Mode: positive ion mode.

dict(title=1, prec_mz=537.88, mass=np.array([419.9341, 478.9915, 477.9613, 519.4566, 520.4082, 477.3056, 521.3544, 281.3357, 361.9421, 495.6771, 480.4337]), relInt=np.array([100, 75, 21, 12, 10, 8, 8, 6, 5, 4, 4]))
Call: Likely inorganic or metal-containing ion. This scan alone may not settle the call. RT = 29.5 min

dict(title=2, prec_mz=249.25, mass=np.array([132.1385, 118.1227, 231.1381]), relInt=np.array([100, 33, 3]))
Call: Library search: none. No confident formula. RT = 29.5 min

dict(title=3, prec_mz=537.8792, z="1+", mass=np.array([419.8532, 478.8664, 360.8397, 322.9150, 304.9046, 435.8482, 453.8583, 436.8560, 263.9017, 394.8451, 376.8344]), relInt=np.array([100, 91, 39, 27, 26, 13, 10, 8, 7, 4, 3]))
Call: Likely inorganic or metal-containing ion. RT = 29.6 min

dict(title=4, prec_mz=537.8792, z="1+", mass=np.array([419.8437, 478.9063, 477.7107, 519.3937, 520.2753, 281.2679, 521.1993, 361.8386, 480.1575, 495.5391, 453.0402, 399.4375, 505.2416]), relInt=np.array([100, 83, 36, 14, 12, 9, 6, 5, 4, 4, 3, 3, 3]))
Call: Likely inorganic or metal-containing ion. This scan alone may not settle the call. RT = 29.7 min

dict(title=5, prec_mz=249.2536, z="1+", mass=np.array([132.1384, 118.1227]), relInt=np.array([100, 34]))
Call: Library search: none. No confident formula. Low-mass fragments fit 132.1384 C7H18NO+, 118.1227 C6H16NO+. RT = 29.7 min

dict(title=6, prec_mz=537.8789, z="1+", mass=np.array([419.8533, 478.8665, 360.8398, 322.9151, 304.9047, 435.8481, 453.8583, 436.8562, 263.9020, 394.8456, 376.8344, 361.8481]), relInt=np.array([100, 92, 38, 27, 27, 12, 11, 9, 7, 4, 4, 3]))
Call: Likely inorganic or metal-containing ion. RT = 29.8 min

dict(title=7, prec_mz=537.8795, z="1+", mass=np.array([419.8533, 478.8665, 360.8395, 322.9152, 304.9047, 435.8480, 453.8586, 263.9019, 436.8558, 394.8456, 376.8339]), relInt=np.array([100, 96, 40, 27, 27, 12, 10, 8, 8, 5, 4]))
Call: Likely inorganic or metal-containing ion. RT = 29.9 min

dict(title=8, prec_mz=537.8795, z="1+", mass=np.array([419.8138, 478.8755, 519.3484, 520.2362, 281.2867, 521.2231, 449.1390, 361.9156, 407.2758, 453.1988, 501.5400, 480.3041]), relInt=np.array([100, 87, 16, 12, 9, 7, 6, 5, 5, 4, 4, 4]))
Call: Likely inorganic or metal-containing ion. This scan alone may not settle the call. RT = 30.0 min

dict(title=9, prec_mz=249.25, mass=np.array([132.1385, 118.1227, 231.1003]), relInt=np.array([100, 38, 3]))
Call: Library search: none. No confident formula. RT = 30.0 min

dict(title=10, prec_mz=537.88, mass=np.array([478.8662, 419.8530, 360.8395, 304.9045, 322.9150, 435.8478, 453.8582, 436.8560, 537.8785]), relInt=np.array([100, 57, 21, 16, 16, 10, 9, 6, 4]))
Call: Likely inorganic or metal-containing ion. RT = 30.2 min

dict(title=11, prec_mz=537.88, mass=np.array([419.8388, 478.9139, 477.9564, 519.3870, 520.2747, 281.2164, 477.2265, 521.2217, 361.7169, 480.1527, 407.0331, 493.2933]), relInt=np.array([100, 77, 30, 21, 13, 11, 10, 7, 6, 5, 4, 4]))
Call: Likely inorganic or metal-containing ion. This scan alone may not settle the call. RT = 30.2 min

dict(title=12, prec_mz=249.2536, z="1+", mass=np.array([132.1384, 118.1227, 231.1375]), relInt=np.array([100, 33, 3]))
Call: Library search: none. No confident formula. Low-mass fragments fit 132.1384 C7H18NO+, 118.1227 C6H16NO+. RT = 30.2 min

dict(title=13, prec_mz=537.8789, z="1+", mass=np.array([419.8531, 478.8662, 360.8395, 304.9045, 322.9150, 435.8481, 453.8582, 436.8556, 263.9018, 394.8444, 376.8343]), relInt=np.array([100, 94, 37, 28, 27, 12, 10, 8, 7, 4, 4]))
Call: Likely inorganic or metal-containing ion. RT = 30.3 min

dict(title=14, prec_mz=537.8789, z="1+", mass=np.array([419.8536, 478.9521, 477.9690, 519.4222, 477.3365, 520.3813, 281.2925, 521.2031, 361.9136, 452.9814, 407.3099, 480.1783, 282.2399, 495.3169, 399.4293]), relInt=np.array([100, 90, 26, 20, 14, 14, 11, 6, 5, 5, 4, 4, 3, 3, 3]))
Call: Likely inorganic or metal-containing ion. This scan alone may not settle the call. RT = 30.3 min

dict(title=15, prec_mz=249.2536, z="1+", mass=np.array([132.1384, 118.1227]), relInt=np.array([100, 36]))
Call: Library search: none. No confident formula. Low-mass fragments fit 132.1384 C7H18NO+, 118.1227 C6H16NO+. RT = 30.4 min

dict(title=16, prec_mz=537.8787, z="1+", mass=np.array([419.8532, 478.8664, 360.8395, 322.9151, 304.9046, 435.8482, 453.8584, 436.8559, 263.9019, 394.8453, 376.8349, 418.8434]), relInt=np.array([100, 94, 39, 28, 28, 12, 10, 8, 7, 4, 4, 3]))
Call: Likely inorganic or metal-containing ion. RT = 30.5 min

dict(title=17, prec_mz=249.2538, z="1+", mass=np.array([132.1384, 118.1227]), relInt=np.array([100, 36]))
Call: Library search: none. No confident formula. Low-mass fragments fit 132.1384 C7H18NO+, 118.1227 C6H16NO+. RT = 30.5 min

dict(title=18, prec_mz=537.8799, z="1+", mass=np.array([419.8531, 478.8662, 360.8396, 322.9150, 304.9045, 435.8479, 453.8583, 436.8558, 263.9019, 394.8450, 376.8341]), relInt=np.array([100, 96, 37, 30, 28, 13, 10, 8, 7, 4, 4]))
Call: Likely inorganic or metal-containing ion. RT = 30.6 min

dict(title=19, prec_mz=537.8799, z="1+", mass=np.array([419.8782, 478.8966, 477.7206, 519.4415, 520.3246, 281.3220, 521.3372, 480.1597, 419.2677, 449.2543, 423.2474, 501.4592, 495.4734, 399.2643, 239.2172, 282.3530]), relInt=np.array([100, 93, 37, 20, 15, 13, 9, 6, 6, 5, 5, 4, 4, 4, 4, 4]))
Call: Likely inorganic or metal-containing ion. RT = 30.6 min

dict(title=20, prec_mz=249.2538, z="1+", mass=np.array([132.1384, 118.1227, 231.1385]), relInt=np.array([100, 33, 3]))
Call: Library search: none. No confident formula. Low-mass fragments fit 132.1384 C7H18NO+, 118.1227 C6H16NO+. RT = 30.7 min

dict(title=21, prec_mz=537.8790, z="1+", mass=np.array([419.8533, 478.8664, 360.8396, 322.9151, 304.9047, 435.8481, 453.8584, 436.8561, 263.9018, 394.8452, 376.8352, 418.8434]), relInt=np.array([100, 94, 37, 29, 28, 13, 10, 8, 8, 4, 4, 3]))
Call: Likely inorganic or metal-containing ion. RT = 30.8 min

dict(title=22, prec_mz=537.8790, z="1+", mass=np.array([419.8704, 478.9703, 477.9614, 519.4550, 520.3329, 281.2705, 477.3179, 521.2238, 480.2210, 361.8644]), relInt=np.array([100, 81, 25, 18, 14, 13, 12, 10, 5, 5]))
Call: Likely inorganic or metal-containing ion. RT = 30.8 min

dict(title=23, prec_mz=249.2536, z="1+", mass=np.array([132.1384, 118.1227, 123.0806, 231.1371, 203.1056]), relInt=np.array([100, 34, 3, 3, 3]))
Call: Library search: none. No confident formula. Low-mass fragments fit 132.1384 C7H18NO+, 118.1227 C6H16NO+. RT = 30.8 min

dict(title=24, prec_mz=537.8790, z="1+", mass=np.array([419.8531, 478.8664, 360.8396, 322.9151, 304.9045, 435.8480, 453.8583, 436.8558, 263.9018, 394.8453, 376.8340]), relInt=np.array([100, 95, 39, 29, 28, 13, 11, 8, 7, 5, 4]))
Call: Likely inorganic or metal-containing ion. RT = 30.9 min

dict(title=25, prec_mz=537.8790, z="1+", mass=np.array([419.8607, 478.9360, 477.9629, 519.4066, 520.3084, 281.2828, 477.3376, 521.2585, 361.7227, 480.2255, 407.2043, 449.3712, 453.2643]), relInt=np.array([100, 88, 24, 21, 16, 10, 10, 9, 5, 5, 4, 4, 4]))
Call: Likely inorganic or metal-containing ion. RT = 30.9 min

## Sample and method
MS platform: LTQ Velos ETD
Run type: blank
Method: LC-MS/MS lipidomics, positive mode
Project: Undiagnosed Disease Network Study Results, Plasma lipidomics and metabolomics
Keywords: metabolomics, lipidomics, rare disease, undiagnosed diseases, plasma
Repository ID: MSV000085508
